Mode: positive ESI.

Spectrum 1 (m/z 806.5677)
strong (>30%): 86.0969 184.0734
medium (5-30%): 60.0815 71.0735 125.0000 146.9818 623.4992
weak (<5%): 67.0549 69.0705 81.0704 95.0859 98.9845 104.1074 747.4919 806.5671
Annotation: Likely the lipid PC 38:6 (C46H80NO8P, [M+H]+). RT = 8.6 min.
Peaks: 60.0815 C3H10N+ | 67.0549 C5H7+ | 81.0704 C6H9+ | 86.0969 C5H12N+ | 125.0000 C2H6O4P+ | 184.0734 C5H15NO4P+ | 806.5671 C46H81NO8P+ (precursor)

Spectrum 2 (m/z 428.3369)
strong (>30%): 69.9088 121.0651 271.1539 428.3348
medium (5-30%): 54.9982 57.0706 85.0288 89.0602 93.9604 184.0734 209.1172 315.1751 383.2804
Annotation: Losses from the precursor: C2H7N to 383.2804. Fragments with one fitting formula: 121.0651 C8H9O+, 89.0602 C4H9O2+, 85.0288 C4H5O2+, 57.0706 C4H9+. Possible markers: 89.0602 (polyethylene glycol unit). RT = 7.0 min

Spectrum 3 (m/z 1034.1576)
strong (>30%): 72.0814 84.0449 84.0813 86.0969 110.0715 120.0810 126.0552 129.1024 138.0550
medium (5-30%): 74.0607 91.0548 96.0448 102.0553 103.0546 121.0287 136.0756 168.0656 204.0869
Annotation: Fragments with one fitting formula: 120.0810 C8H10N+, 110.0715 C5H8N3+, 103.0546 C8H7+, 102.0553 C4H8NO2+, 96.0448 C5H6NO+, 91.0548 C7H7+, 86.0969 C5H12N+, 84.0813 C5H10N+, 84.0449 C4H6NO+, 74.0607 C3H8NO+, 72.0814 C4H10N+. Possible markers: 120.0810 (phenylalanine immonium), 110.0715 (histidine immonium), 86.0969 (leucine or isoleucine immonium). RT = 5.2 min

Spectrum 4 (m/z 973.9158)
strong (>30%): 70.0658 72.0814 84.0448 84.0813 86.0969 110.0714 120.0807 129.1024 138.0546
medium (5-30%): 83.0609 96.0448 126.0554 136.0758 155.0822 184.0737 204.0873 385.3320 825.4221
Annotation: Fragments with one fitting formula: 155.0822 C7H11N2O2+, 126.0554 C6H8NO2+, 120.0807 C8H10N+, 110.0714 C5H8N3+, 96.0448 C5H6NO+, 86.0969 C5H12N+, 84.0813 C5H10N+, 84.0448 C4H6NO+, 83.0609 C4H7N2+, 72.0814 C4H10N+, 70.0658 C4H8N+. Possible markers: 120.0807 (phenylalanine immonium), 110.0714 (histidine immonium), 84.0813 (lysine or pipecolate immonium). RT = 5.6 min

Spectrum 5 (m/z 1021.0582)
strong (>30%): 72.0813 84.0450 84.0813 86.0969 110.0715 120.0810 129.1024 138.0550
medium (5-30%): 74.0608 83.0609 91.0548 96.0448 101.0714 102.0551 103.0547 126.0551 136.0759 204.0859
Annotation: Fragments with one fitting formula: 120.0810 C8H10N+, 110.0715 C5H8N3+, 103.0547 C8H7+, 102.0551 C4H8NO2+, 101.0714 C4H9N2O+, 96.0448 C5H6NO+, 91.0548 C7H7+, 86.0969 C5H12N+, 84.0813 C5H10N+, 84.0450 C4H6NO+, 83.0609 C4H7N2+, 74.0608 C3H8NO+, 72.0813 C4H10N+. Possible markers: 120.0810 (phenylalanine immonium), 110.0715 (histidine immonium), 91.0548 (benzyl or tropylium). RT = 5.3 min

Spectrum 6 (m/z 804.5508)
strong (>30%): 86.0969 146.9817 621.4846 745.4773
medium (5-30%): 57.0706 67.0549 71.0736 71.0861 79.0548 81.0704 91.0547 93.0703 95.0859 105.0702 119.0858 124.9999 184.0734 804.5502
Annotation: A weak lead: PC 36:4, C44H80NO8P, [M+Na]+. RT = 8.2 min.
Peaks: 57.0706 C4H9+ | 67.0549 C5H7+ | 71.0861 C5H11+ | 79.0548 C6H7+ | 81.0704 C6H9+ | 86.0969 C5H12N+ | 91.0547 C7H7+ | 93.0703 C7H9+ | 95.0859 C7H11+ | 105.0702 C8H9+ | 119.0858 C9H11+ | 146.9817 C2H5NaO4P+ | 745.4773 C41H71NaO8P+ loss of C3H9N | 804.5502 C44H80NNaO8P+ (precursor)

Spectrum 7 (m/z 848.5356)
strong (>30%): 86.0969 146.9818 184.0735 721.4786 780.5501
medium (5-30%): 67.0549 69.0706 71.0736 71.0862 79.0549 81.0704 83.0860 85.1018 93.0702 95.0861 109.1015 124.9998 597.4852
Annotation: Fragments with one fitting formula: 109.1015 C8H13+, 95.0861 C7H11+, 93.0702 C7H9+, 86.0969 C5H12N+, 85.1018 C6H13+, 83.0860 C6H11+, 81.0704 C6H9+, 79.0549 C6H7+, 71.0862 C5H11+, 69.0706 C5H9+, 67.0549 C5H7+. RT = 8.2 min

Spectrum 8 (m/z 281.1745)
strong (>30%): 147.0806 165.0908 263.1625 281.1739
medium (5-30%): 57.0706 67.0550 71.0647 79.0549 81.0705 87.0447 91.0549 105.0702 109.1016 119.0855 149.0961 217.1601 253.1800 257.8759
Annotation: Losses from the precursor: CO to 253.1800, CH2O2 + H2O to 217.1601. Fragments with one fitting formula: 119.0855 C9H11+, 109.1016 C8H13+, 105.0702 C8H9+, 91.0549 C7H7+, 87.0447 C4H7O2+, 81.0705 C6H9+, 79.0549 C6H7+, 67.0550 C5H7+, 57.0706 C4H9+. Possible markers: 91.0549 (benzyl or tropylium). RT = 5.1 min

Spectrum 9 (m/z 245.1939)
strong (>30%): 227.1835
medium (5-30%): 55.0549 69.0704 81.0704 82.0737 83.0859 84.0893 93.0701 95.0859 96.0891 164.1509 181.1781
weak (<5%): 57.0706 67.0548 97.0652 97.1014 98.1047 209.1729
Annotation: Tentative composition C13H26NO3+. The selected precursor is its M+1 isotope peak. RT = 4.9 min

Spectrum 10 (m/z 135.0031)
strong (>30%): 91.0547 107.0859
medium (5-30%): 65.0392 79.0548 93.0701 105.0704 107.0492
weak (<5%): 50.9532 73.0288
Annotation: No annotation. RT = 3.6 min

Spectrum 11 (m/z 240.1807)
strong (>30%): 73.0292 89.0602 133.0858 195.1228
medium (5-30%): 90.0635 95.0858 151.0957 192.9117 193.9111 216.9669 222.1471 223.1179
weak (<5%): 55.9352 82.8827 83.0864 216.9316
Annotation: Tentatively 3,6,9,12-Tetraoxatetradecan-1-ol, CCOCCOCCOCCOCCO (C10H22O5, [M+NH4]+). Likely class: Organooxygen compounds. RT = 4.5 min.
Peaks: 73.0292 C3H5O2+ loss of C7H21NO3 | 83.0864 C6H11+ loss of C4H15NO5 | 89.0602 C4H9O2+ loss of C6H17NO3 | 95.0858 C7H11+ loss of C3H15NO5 | 195.1228 C8H19O5+ loss of C2H7N
Possible structures for C10H22O5 [M+NH4]+ (probability): 3,6,9,12-Tetraoxatetradecan-1-ol, CCOCCOCCOCCOCCO (0.66) | none of these (0.34)

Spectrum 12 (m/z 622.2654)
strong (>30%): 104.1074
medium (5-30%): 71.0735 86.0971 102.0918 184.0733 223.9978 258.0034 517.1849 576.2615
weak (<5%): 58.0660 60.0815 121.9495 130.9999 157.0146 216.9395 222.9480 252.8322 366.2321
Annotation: Losses from the precursor: CH2O2 to 576.2615. Fragments with one fitting formula: 104.1074 C5H14NO+, 102.0918 C5H12NO+, 86.0971 C5H12N+. Possible markers: 104.1074 (choline). RT = 6.4 min

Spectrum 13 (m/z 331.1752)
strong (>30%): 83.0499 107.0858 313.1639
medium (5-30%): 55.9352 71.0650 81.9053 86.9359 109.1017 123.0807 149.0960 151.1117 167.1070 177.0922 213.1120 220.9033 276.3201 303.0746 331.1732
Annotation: Ion formula C16H27O7+; adduct and structure open. RT = 4.1 min.
Peaks: 83.0499 C5H7O+ | 107.0858 C8H11+ | 109.1017 C8H13+ | 123.0807 C8H11O+ | 149.0960 C10H13O+ loss of C6H14O6 | 151.1117 C10H15O+ loss of C6H12O6 | 167.1070 C10H15O2+ loss of C6H12O5 | 177.0922 C11H13O2+ loss of C5H14O5 | 213.1120 C11H17O4+ loss of C5H10O3 | 331.1732 C16H27O7+ (precursor)

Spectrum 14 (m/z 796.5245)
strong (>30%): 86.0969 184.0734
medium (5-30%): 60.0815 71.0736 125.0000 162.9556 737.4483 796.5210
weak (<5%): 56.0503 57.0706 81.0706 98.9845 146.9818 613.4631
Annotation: Likely the lipid PC 34:2 (C42H80NO8P, [M+K]+). Another ion of the same compound would help confirm this. RT = 8.2 min.
Peaks: 60.0815 C3H10N+ | 86.0969 C5H12N+ | 162.9556 C2H5KO4P+ | 796.5210 C42H80KNO8P+ (precursor)

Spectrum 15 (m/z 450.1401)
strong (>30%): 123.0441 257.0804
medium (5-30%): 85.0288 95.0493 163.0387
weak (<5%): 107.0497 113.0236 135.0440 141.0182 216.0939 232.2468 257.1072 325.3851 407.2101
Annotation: Ion C21H24NO10+, likely [M+NH4]+ of C21H20O10; structure open. RT = 3.5 min

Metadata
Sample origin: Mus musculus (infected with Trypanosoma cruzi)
Instrument: Q Exactive
Run details: health: acute Chagas disease; treatment: carnitine; method: polar C18, positive mode, Q Exactive; latitude and longitude as deposited: 35.19 N, 97.44 W; extract: methanol (100%); material: blood plasma
Study: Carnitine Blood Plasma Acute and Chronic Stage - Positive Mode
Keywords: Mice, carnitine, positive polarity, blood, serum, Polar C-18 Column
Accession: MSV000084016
